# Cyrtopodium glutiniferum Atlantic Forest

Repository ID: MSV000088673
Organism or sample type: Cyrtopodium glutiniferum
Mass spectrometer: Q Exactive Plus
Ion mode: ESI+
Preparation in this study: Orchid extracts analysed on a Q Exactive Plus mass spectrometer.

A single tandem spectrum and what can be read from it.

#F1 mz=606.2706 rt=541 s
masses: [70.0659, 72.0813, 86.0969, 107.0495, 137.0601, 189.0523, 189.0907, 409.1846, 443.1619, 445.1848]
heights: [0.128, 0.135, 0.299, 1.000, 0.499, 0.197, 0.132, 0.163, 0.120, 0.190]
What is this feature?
Low-mass fragments fit 107.0495 C7H7O+, 86.0969 C5H12N+, 72.0813 C4H10N+, 70.0659 C4H8N+. Possible markers: 86.0969 (leucine or isoleucine immonium). Formula: undetermined. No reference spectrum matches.
